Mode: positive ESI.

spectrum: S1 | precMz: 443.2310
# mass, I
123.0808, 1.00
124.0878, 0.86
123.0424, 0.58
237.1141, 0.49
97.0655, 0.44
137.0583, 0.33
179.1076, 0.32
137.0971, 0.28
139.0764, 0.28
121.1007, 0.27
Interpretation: Fragments with one fitting formula: 137.0971 C9H13O+. Ranked ion formulas (unconfirmed): C23H31N4O5+ (92% of fragment height). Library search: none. RT 10.9 min.

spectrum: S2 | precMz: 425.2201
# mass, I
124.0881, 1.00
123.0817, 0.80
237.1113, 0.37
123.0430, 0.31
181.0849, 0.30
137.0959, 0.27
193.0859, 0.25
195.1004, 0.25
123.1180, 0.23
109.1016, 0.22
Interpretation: Fragments with one fitting formula: 123.1180 C9H15+, 109.1016 C8H13+. Ranked ion formulas (unconfirmed): C23H29N4O4+ (96% of fragment height). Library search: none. RT 11.1 min.

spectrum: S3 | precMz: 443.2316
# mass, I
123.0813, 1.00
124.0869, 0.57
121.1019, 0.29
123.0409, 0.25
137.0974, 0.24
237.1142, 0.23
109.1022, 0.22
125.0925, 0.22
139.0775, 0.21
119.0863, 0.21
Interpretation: Fragments with one fitting formula: 137.0974 C9H13O+, 121.1019 C9H13+, 119.0863 C9H11+, 109.1022 C8H13+. No formula scored well. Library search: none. RT 11.1 min.

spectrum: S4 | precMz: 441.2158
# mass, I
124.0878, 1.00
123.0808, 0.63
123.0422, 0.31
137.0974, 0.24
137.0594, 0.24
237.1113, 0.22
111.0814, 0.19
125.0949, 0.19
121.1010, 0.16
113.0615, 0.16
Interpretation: Fragments with one fitting formula: 137.0974 C9H13O+, 121.1010 C9H13+, 111.0814 C7H11O+. No formula scored well. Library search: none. RT 11.2 min.

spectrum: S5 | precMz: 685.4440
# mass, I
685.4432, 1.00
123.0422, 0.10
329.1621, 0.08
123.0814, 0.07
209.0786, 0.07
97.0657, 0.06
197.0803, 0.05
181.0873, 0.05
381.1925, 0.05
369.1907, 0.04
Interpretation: Fragments with one fitting formula: 97.0657 C6H9O+. No formula scored well. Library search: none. RT 11.2 min.

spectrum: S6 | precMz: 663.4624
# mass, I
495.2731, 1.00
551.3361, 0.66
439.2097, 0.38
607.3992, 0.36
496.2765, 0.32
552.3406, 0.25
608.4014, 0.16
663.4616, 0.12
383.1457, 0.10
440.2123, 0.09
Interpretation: [M+H]+ of C42H63O4P, probably Tris(2,4-di-tert-butylphenyl)phosphate, CC(C)(C)c1ccc(OP(=O)(Oc2ccc(C(C)(C)C)cc2C(C)(C)C)Oc2ccc(C(C)(C)C)cc2C(C)(C)C)c(C(C)(C)C)c1. Some main peaks are unassigned, so the spectrum may be mixed. RT 11.2 min.

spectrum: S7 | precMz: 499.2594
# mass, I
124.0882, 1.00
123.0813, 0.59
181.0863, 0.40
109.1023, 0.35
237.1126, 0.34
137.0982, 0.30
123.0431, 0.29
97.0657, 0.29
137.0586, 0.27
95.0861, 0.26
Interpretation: Fragments with one fitting formula: 109.1023 C8H13+, 97.0657 C6H9O+, 95.0861 C7H11+. No formula scored well. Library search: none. RT 11.3 min.

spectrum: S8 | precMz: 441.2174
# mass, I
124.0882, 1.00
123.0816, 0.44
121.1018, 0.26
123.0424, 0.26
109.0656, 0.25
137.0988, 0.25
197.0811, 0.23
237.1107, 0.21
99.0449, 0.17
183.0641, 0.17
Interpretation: Fragments with one fitting formula: 121.1018 C9H13+, 99.0449 C5H7O2+. No formula scored well. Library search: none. RT 11.4 min.

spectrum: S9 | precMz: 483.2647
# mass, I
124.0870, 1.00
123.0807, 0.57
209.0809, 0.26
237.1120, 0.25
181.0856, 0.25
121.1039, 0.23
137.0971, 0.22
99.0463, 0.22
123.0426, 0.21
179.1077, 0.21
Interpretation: Fragments with one fitting formula: 137.0971 C9H13O+. No formula scored well. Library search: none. RT 11.4 min.

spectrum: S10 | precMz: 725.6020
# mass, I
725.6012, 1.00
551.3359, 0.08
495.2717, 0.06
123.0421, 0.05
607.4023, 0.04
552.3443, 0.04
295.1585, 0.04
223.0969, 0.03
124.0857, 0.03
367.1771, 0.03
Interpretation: No formula scored well. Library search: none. RT 11.5 min.

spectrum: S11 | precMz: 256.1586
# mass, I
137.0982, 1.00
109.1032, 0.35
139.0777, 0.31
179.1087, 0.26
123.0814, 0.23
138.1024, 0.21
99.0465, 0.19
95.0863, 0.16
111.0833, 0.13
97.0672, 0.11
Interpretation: Fragments with one fitting formula: 95.0863 C7H11+. No formula scored well. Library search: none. RT 11.6 min.

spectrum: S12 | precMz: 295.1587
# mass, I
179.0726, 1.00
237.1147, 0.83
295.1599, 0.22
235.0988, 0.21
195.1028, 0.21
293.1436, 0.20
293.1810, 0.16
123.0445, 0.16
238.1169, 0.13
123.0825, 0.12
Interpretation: Ranked ion formulas (unconfirmed): C13H27O5S+ (63% of fragment height). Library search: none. RT 12.1 min.

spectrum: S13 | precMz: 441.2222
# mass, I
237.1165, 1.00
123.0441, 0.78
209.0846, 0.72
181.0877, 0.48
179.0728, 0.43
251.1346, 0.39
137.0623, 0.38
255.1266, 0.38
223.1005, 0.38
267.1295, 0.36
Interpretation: Ranked ion formulas (unconfirmed): C25H33N2O3S+ (96% of fragment height). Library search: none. RT 12.7 min.

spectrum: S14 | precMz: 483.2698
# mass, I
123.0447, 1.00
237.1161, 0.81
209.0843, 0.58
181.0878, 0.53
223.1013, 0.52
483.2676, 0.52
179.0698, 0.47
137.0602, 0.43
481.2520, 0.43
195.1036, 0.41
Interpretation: Ranked ion formulas (unconfirmed): C28H39N2O3S+ (95% of fragment height). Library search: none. RT 13.0 min.

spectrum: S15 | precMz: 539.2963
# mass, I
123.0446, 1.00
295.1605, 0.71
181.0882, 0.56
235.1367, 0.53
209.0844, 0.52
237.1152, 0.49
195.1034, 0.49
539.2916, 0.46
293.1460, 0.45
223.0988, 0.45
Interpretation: No formula scored well. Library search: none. RT 13.0 min.

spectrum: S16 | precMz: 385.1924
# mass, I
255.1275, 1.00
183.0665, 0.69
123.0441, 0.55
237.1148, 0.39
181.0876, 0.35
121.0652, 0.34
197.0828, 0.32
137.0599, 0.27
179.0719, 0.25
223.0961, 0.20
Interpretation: Probably not a sample metabolite as such: calcium adduct ion, CaC17H33N2O3S+. Confidence 0.59. RT 13.1 min.

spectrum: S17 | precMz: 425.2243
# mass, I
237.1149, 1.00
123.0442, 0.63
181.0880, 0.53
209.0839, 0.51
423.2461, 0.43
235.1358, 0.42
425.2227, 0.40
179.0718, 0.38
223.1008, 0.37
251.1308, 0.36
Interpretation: No formula scored well. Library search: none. RT 13.1 min.

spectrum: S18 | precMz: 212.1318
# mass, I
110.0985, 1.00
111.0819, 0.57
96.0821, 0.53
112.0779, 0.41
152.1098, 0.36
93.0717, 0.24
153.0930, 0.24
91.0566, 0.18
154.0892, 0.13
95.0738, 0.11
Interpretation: Neutral losses: C2H4O2 to 152.1098. No formula scored well. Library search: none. RT 13.2 min.

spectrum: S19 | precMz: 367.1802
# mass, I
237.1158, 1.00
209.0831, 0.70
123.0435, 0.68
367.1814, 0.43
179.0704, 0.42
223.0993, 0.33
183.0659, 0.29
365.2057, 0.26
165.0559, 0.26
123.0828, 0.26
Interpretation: Ranked ion formulas (unconfirmed): C16H31O7S+ (83% of fragment height). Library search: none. RT 13.2 min.

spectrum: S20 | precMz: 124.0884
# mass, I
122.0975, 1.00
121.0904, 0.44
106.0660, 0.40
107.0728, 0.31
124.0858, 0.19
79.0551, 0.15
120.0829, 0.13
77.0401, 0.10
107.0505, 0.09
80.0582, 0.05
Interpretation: Ion formula probably C6H10N3+. A better scan would help confirm this. Some main peaks are unassigned, so the spectrum may be mixed. RT 13.2 min.

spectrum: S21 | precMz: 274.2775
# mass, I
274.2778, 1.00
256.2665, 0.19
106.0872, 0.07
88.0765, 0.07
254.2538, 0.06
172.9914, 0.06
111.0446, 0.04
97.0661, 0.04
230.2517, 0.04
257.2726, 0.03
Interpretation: Neutral losses: H2O to 256.2665. No formula scored well. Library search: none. RT 13.3 min.

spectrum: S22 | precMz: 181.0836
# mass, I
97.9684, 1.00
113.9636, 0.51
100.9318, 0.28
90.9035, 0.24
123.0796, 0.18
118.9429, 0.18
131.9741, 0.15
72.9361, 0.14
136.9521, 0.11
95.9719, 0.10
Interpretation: Likely inorganic or metal-containing ion. Confidence 0.80. RT 13.5 min.

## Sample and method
Organism or sample type: Homo sapiens
Mass spectrometer: maXis
Material: feces (swab extract)
Method: C18 RP-UHPLC, positive ESI, Bruker maXis Impact HD
Extract: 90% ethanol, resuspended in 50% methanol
Data set: feeding study
Repository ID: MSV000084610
